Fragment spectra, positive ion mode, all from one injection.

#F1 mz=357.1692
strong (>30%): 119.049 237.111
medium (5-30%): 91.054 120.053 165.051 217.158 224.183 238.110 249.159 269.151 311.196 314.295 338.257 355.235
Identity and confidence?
Tentative composition C21H25O5+. This scan alone may not settle the call. Estimated probability 0.78. It comes off at 5.5 min.
Assigned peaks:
91.054 C7H7+
119.049 C8H7O+
217.158 C15H21O+ (C6H4O4 lost)
237.111 C13H17O4+ (C8H8O lost)

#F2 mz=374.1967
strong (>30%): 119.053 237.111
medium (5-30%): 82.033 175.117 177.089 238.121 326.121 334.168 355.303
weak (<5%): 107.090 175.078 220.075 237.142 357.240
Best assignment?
Tentative composition C21H28NO5+. Estimated probability 0.70. It comes off at 5.5 min.
Assigned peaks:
237.111 C13H17O4+ (C8H11NO lost)
238.121 C16H16NO+ (C5H12O4 lost)

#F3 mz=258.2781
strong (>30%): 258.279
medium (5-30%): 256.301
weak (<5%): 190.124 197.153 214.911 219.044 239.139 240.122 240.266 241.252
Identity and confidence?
Tentative composition C16H36NO+. It comes off at 5.6 min.

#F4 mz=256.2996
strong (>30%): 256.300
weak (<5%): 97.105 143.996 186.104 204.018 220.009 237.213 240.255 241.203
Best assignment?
Tentative composition C17H38N+. It comes off at 5.6 min.

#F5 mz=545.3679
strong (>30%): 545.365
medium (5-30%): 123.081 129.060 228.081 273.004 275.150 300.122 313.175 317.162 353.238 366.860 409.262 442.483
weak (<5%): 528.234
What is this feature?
Tentative composition C27H54NaO9+. This ion alone may not settle the call. It comes off at 5.6 min.

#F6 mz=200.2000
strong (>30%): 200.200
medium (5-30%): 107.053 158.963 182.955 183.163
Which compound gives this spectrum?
Tentative composition C12H26NO+. This scan alone may not settle the call. It comes off at 5.7 min.

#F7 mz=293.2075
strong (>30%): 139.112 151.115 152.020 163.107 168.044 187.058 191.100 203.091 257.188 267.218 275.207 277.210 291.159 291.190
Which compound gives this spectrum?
Losses from the precursor: 2 H2O to 257.188. Small ions: 139.112 C9H15O+. No confident formula. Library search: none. It comes off at 5.7 min.

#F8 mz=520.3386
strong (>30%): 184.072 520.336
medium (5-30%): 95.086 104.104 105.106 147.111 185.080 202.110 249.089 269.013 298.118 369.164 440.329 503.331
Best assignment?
Probably LPC 18:2, C26H50NO7P, as [M+H]+. Estimated probability 0.77. It comes off at 5.7 min.
Assigned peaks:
95.086 C7H11+
184.072 C9H12O4+•
185.080 C9H13O4+
249.089 C10H18O5P+
440.329 C25H47NO3P+ (CH4O4 lost)
520.336 precursor

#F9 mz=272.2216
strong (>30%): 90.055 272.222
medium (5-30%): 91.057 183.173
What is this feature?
[M+H]+ of C15H29NO3; a weak lead is N-Dodecanoyl-N-methylglycine, CCCCCCCCCCCC(=O)N(C)CC(=O)O or something close to it. Class: Carboxylic acids and derivatives. Estimated probability 0.66. It comes off at 5.7 min.
Assigned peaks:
90.055 C3H8NO2+ (C12H22O lost)
183.173 C12H23O+ (C3H7NO2 lost)
272.222 precursor
Structure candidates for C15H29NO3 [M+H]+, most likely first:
N-Dodecanoyl-N-methylglycine, CCCCCCCCCCCC(=O)N(C)CC(=O)O 0.66
2-(dodecanoylamino)propanoic acid, CCCCCCCCCCCC(=O)NC(C)C(=O)O 0.06
something else 0.28

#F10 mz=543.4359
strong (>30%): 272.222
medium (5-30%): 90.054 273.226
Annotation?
Tentative composition C30H59N2O6+. This ion alone may not settle the call. Estimated probability 0.86. It comes off at 5.8 min.
Assigned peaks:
272.222 C15H30NO3+

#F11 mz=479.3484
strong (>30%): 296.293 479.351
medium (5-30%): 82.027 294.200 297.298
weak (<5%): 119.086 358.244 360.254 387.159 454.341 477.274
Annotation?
[M+H]+ of C24H50N2O5S; a weak lead is CCCCCCCCCCCCCCCC(=O)NCCC[N+](C)(C)CC(O)CS(=O)(=O)[O-] or something close to it. This scan alone may not settle the call. Estimated probability 0.61. It comes off at 5.8 min.
Assigned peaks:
296.293 C19H38NO+ (C5H13NO4S lost)
479.351 precursor
Structure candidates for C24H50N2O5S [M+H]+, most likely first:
CCCCCCCCCCCCCCCC(=O)NCCC[N+](C)(C)CC(O)CS(=O)(=O)[O-] 0.61
something else 0.39

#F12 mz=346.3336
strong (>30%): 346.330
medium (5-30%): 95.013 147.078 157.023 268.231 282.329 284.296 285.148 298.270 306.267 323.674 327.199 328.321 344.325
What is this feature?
Tentative composition C20H44NO3+. This scan alone may not settle the call. It comes off at 5.8 min.

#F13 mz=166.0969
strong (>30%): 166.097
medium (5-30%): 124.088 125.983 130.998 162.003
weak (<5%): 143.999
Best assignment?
Tentative composition C8H12N3O+. This scan alone may not settle the call. It comes off at 5.8 min.

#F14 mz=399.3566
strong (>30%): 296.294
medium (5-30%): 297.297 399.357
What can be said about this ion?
Likely pendecamaine, CCCCCCCCCCCCCCCC(=O)NCCC[N+](C)(C)CC(=O)[O-] or a close isomer (C23H46N2O3, [M+H]+). Class: Carboxylic acids and derivatives. Estimated probability 0.80. It comes off at 5.8 min.
Assigned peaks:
296.294 C19H38NO+ (C4H9NO2 lost)
399.357 precursor
Structure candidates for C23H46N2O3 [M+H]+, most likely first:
pendecamaine, CCCCCCCCCCCCCCCC(=O)NCCC[N+](C)(C)CC(=O)[O-] 0.80
something else 0.20

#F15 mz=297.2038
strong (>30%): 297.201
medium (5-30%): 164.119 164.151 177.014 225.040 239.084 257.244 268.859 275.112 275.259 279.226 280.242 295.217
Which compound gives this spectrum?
Composition C15H30NaO4+; not identified further. This ion alone may not settle the call. It comes off at 5.8 min.

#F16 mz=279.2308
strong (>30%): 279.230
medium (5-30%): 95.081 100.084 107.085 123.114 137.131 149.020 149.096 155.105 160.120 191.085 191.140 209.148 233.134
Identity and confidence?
Composition C18H31O2+; not identified further. This scan alone may not settle the call. Some main peaks are unassigned, so the spectrum may be mixed. It comes off at 5.9 min.

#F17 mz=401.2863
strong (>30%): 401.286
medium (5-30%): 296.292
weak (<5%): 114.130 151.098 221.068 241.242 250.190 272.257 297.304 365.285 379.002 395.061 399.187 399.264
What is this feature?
Tentative composition C20H42NaO6+. This ion alone may not settle the call. It comes off at 5.9 min.

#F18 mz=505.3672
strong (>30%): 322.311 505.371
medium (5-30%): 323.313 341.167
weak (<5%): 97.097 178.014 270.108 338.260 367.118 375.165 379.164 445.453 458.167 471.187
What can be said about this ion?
Tentative composition C26H53N2O5S+. Estimated probability 0.61. It comes off at 5.9 min.
Assigned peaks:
322.311 C21H40NO+ (C5H13NO4S lost)
505.371 precursor
Structure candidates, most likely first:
CCCCCCCCC=CCCCCCCCC(=O)NCCC[N+](C)(C)CC(O)CS(=O)(=O)[O-] as [M+H]+ 0.24
CCCCCCCCC=CCCCCCCCC(=O)NCCC[N+](C)(C)CC(O)CS(=O)(=O)O as [M]+ 0.04
something else 0.72

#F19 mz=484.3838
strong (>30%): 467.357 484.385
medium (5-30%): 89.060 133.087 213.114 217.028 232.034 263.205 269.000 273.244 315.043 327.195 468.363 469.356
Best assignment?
Composition C24H54NO8+; not identified further. This scan alone may not settle the call. It comes off at 5.9 min.

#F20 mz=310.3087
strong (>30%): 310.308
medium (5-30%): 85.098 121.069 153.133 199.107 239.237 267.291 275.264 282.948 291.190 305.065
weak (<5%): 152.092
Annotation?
Tentative composition C20H40NO+. This scan alone may not settle the call. It comes off at 6.0 min.

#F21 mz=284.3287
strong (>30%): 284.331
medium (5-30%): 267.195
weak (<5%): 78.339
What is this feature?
Tentative composition C19H42N+. This scan alone may not settle the call. It comes off at 6.0 min.

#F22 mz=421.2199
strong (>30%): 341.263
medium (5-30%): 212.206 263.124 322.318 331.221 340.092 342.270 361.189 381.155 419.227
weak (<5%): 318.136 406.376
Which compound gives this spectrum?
Tentative composition C18H38NaO7S+. This scan alone may not settle the call. It comes off at 6.0 min.

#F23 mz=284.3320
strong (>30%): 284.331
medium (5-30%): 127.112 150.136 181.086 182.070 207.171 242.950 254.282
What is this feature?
Tentative composition C19H42N+. This scan alone may not settle the call. It comes off at 6.0 min.

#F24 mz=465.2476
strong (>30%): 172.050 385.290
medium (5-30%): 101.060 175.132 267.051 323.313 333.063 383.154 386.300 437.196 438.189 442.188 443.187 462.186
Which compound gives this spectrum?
[M+Na]+ of C20H42O8S; a weak lead is CCCCCCCCCCCCOCCOCCOCCOCCOS(=O)(=O)O or something close to it. This scan alone may not settle the call. Estimated probability 0.60. It comes off at 6.1 min.
Assigned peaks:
101.060 C5H9O2+
175.132 C9H19O3+
267.051 C7H16NaO7S+ (C13H26O lost)
385.290 C20H42NaO5+ (SO3 lost)
Structure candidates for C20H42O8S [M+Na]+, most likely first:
CCCCCCCCCCCCOCCOCCOCCOCCOS(=O)(=O)O 0.60
something else 0.40

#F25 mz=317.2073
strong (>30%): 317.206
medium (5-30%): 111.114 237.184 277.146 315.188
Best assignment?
Tentative composition C18H30NaO3+. This ion alone may not settle the call. It comes off at 6.1 min.

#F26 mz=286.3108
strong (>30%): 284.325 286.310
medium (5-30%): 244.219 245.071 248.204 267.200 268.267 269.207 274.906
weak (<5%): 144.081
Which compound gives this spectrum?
Tentative composition C18H40NO+. This scan alone may not settle the call. It comes off at 6.1 min.

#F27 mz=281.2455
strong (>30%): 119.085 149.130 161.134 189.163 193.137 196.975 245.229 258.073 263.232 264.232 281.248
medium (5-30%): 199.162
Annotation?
Tentative composition C18H33O2+. This scan alone may not settle the call. Some main peaks are unassigned, so the spectrum may be mixed. It comes off at 6.1 min.

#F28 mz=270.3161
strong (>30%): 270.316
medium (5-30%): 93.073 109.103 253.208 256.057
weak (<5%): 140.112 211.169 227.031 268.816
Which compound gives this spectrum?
Tentative composition C18H40N+. It comes off at 6.1 min.

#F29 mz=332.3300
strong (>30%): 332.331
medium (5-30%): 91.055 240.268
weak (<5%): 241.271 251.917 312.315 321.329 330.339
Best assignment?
[M]+ of C23H42N; a weak lead is Benzyl-dimethyl-tetradecylammonium, CCCCCCCCCCCCCC[N+](C)(C)Cc1ccccc1 or something close to it. Class: Benzene and substituted derivatives. This scan alone may not settle the call. Estimated probability 0.58. It comes off at 6.1 min.
Assigned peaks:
240.268 C16H34N+ (C7H8 lost)
332.331 precursor
Structure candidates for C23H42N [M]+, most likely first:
Benzyl-dimethyl-tetradecylammonium, CCCCCCCCCCCCCC[N+](C)(C)Cc1ccccc1 0.58
benzyl-dodecyl-diethylazanium, CCCCCCCCCCCC[N+](CC)(CC)Cc1ccccc1 0.03
something else 0.39

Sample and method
Organism: Homo sapiens
Acquired on: maXis
Study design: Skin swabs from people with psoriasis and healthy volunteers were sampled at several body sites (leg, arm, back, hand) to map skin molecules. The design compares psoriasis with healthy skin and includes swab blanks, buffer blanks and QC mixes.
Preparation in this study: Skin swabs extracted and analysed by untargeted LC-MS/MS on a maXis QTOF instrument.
Clinical group: psoriasis
Material: skin swab
Study: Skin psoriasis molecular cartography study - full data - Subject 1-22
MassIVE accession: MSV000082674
